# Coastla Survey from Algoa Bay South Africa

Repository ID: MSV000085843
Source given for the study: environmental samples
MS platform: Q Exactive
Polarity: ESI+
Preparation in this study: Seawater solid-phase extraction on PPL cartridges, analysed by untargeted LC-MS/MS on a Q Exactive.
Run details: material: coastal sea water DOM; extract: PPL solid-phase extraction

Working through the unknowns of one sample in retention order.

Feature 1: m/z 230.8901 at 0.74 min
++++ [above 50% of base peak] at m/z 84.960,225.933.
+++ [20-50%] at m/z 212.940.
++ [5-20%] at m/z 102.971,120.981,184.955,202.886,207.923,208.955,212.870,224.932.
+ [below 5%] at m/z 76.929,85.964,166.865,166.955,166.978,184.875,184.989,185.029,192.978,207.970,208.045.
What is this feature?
Reads as inorganic or metal-containing ion. Estimated probability 0.65.

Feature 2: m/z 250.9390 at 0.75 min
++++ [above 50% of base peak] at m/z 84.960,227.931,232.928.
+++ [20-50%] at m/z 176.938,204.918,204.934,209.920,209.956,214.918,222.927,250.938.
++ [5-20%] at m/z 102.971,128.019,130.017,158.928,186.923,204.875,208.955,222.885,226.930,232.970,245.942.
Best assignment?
Reads as inorganic or metal-containing ion. Estimated probability 0.65.

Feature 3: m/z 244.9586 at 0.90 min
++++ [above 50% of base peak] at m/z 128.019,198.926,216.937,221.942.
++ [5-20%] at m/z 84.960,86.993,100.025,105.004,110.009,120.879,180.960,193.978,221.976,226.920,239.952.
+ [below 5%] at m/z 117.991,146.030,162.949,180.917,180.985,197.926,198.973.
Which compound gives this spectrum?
Reads as inorganic or metal-containing ion. Estimated probability 0.80.

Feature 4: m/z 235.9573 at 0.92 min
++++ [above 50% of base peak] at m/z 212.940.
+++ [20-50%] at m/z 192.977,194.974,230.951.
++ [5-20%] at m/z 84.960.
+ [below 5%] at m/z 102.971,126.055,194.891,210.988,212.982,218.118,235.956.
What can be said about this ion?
Reads as inorganic or metal-containing ion. Estimated probability 0.80.

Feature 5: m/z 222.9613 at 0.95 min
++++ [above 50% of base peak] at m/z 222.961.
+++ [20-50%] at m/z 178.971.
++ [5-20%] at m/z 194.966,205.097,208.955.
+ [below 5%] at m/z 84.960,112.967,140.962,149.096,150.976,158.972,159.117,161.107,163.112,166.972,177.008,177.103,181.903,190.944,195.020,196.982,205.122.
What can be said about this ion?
Reads as inorganic or metal-containing ion. A better scan would help confirm this. Estimated probability 0.78.

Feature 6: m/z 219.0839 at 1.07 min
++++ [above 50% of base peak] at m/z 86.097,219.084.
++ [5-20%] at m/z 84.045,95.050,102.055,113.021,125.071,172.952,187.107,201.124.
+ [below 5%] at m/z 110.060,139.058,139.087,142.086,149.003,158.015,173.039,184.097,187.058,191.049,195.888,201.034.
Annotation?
Low-mass fragments fit 125.071 C6H9N2O+, 102.055 C4H8NO2+.

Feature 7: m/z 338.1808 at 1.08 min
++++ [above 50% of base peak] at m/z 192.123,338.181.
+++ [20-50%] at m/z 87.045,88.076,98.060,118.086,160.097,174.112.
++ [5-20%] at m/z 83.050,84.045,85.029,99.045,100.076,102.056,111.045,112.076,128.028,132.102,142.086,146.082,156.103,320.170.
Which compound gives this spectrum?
C14H28NO8+; most likely C14H27NO8 as [M+H]+. No structure assigned. Estimated probability 0.86.
Peak assignments: 83.050 = C5H7O+ | 84.045 = C4H6NO+ | 85.029 = C4H5O2+ | 87.045 = C4H7O2+ | 88.076 = C4H10NO+ | 98.060 = C5H8NO+ | 99.045 = C5H7O2+ | 100.076 = C5H10NO+ | 102.056 = C4H8NO2+ | 111.045 = C6H7O2+ | 112.076 = C6H10NO+ | 118.086 = C5H12NO2+ | 132.102 = C6H14NO2+ | 142.086 = C7H12NO2+ | 146.082 = C6H12NO3+ | 156.103 = C8H14NO2+ | 160.097 = C7H14NO3+ | 174.112 = C8H16NO3+ | 192.123 = C8H18NO4+ | 320.170 = C14H26NO7+ (loss of H2O) | 338.181 = C14H28NO8+ precursor

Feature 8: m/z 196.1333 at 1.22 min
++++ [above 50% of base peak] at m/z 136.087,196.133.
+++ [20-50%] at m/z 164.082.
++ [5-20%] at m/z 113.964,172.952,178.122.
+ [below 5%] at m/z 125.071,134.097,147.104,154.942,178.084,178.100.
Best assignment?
Best ion formula, uncertain: C11H18NO2+. A better scan would help confirm this.

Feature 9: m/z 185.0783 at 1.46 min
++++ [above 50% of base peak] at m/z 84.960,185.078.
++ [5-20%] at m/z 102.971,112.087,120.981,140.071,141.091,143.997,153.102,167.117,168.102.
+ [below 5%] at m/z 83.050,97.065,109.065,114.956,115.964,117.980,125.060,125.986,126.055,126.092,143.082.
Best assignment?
Best ion formula, uncertain: C7H14NaO4+. This spectrum alone may not be enough to confirm it.

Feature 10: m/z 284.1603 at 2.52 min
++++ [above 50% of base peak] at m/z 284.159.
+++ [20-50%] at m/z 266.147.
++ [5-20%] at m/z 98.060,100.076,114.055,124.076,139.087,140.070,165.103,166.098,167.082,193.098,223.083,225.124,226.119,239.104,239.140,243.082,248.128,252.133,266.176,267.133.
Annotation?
Neutral losses: CH3NO to 239.140, C2H7N to 239.104, C3H9NO2 to 193.098. Low-mass fragments fit 167.082 C8H11N2O2+, 166.098 C8H12N3O+, 165.103 C9H13N2O+, 140.070 C7H10NO2+, 139.087 C7H11N2O+, 124.076 C7H10NO+, 114.055 C5H8NO2+, 98.060 C5H8NO+.

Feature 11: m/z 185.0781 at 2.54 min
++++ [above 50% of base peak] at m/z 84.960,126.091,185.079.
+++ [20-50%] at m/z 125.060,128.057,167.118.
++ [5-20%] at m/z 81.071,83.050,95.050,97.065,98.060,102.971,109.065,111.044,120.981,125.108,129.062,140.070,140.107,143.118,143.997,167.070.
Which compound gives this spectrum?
Low-mass fragments fit 140.070 C7H10NO2+, 111.044 C6H7O2+.

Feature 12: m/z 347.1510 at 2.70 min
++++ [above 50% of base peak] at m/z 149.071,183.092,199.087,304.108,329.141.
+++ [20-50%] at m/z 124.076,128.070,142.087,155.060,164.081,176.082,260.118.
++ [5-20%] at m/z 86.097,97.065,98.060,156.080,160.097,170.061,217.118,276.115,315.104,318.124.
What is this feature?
Neutral losses: H2O to 329.141. Low-mass fragments fit 164.081 C8H10N3O+, 142.087 C7H12NO2+, 128.070 C6H10NO2+, 124.076 C7H10NO+, 98.060 C5H8NO+, 86.097 C5H12N+.

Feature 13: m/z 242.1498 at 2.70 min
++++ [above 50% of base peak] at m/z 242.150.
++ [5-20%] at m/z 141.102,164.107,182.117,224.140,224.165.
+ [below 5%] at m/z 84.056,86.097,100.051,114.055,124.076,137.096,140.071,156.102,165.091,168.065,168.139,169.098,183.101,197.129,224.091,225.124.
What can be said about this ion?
Best ion formula, uncertain: C11H20N3O3+. Estimated probability 0.72.
Peak assignments: 84.056 = C3H6N3+ | 86.097 = C5H12N+ | 100.051 = C3H6N3O+ | 114.055 = C5H8NO2+ | 124.076 = C7H10NO+ | 137.096 = C9H13O+ | 140.071 = C7H10NO2+ | 141.102 = C7H13N2O+ | 156.102 = C8H14NO2+ (loss of C3H6N2O) | 164.107 = C10H14NO+ (loss of CH6N2O2) | 165.091 = C10H13O2+ (loss of CH7N3O) | 168.065 = C8H10NO3+ (loss of C3H10N2) | 168.139 = C10H18NO+ (loss of CH2N2O2) | 169.098 = C8H13N2O2+ (loss of C3H7NO) | 182.117 = C10H16NO2+ (loss of CH4N2O) | 183.101 = C10H15O3+ (loss of CH5N3) | 197.129 = C10H17N2O2+ (loss of CH3NO) | 224.140 = C11H18N3O2+ (loss of H2O) | 225.124 = C11H17N2O3+ (loss of NH3) | 242.150 = C11H20N3O3+ precursor

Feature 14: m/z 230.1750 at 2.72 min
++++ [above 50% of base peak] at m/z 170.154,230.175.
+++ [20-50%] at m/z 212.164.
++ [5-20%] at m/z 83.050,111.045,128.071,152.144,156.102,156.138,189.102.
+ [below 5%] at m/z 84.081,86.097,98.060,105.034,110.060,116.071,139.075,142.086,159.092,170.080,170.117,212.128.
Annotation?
C12H24NO3+; most likely C12H23NO3 as [M+H]+. No structure assigned. Estimated probability 0.88.
Peak assignments: 83.050 = C5H7O+ | 84.081 = C5H10N+ | 86.097 = C5H12N+ | 98.060 = C5H8NO+ | 105.034 = C7H5O+ | 110.060 = C6H8NO+ | 111.045 = C6H7O2+ | 116.071 = C5H10NO2+ | 128.071 = C6H10NO2+ | 142.086 = C7H12NO2+ (loss of C5H12O) | 152.144 = C10H18N+ (loss of C2H6O3) | 156.102 = C8H14NO2+ (loss of C4H10O) | 156.138 = C9H18NO+ (loss of C3H6O2) | 170.117 = C9H16NO2+ (loss of C3H8O) | 170.154 = C10H20NO+ (loss of C2H4O2) | 212.164 = C12H22NO2+ (loss of H2O) | 230.175 = C12H24NO3+ precursor

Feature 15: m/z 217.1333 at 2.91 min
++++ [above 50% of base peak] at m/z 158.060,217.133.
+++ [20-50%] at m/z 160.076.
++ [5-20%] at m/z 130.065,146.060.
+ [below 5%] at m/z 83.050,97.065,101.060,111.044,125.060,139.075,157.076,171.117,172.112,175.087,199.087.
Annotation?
C13H17N2O+; most likely C13H16N2O as [M+H]+. No structure assigned. Estimated probability 0.82.
Peak assignments: 130.065 = C9H8N+ (loss of C4H9NO) | 146.060 = C9H8NO+ (loss of C4H9N) | 157.076 = C10H9N2+ (loss of C3H8O) | 158.060 = C10H8NO+ (loss of C3H9N) | 160.076 = C10H10NO+ (loss of C3H7N) | 175.087 = C10H11N2O+ (loss of C3H6) | 217.133 = C13H17N2O+ precursor

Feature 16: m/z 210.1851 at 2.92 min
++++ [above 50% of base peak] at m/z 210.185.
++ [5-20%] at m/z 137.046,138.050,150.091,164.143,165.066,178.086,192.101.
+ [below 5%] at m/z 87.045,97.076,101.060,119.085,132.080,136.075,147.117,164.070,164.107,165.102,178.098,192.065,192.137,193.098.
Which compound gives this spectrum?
Neutral losses: C2H6O to 164.143. Low-mass fragments fit 164.143 C11H18N+.

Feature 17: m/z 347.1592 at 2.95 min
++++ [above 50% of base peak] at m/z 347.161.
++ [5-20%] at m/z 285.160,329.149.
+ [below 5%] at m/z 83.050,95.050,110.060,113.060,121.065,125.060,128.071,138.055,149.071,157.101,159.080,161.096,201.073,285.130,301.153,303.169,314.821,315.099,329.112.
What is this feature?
Best ion formula, uncertain: C18H23N2O5+. A better scan would help confirm this.

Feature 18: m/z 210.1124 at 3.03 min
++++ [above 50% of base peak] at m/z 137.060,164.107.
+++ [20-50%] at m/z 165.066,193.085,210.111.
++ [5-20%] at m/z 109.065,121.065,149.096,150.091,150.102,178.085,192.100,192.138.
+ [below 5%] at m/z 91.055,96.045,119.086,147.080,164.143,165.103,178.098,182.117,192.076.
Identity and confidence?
C11H16NO3+; most likely C11H15NO3 as [M+H]+. No structure assigned. Estimated probability 0.89.
Peak assignments: 91.055 = C7H7+ | 109.065 = C7H9O+ | 121.065 = C8H9O+ (loss of C3H7NO2) | 137.060 = C8H9O2+ (loss of C3H7NO) | 147.080 = C10H11O+ (loss of CH5NO2) | 150.091 = C9H12NO+ (loss of C2H4O2) | 164.107 = C10H14NO+ (loss of CH2O2) | 193.085 = C11H13O3+ (loss of NH3) | 210.111 = C11H16NO3+ precursor

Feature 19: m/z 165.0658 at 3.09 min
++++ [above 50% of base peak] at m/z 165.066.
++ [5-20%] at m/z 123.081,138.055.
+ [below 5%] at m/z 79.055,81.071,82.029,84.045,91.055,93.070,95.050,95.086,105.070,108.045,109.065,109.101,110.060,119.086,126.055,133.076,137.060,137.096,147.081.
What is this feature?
Tentatively ricinine, COc1ccn(C)c(=O)c1C#N or a related isomer (C8H8N2O2, [M+H]+).

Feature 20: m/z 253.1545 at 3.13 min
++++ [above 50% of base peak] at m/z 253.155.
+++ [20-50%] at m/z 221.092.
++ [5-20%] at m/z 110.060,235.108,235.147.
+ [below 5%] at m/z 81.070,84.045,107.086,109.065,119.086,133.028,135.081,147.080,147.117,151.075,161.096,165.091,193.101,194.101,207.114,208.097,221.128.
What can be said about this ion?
Best ion formula, uncertain: C13H21N2O3+. This spectrum alone may not be enough to confirm it.

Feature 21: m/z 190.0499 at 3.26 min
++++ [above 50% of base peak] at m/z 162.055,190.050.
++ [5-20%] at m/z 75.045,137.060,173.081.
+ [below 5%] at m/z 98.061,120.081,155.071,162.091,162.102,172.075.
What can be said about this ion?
[M+H]+ of C10H7NO3; best candidate, uncertain: Kynurenic acid, O=C(O)c1cc(=O)c2ccccc2[nH]1. Estimated probability 0.62.
Structure candidates for C10H7NO3 [M+H]+, most likely first: 62% Kynurenic acid, O=C(O)c1cc(=O)c2ccccc2[nH]1 | 6% 8-hydroxy-2-quinolinecarboxylic acid, O=C(O)c1ccc2cccc(O)c2n1 | 32% other
Peak assignments: 162.055 = C9H8NO2+ (loss of CO) | 190.050 = C10H8NO3+ precursor

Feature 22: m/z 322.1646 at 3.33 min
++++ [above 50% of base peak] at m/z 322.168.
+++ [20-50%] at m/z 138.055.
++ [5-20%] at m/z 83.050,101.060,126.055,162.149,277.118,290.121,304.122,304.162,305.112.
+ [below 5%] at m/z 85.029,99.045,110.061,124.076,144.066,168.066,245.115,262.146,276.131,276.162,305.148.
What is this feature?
Low-mass fragments fit 168.066 C8H10NO3+, 144.066 C6H10NO3+, 138.055 C7H8NO2+, 126.055 C6H8NO2+, 124.076 C7H10NO+, 110.061 C6H8NO+, 101.060 C5H9O2+, 99.045 C5H7O2+.
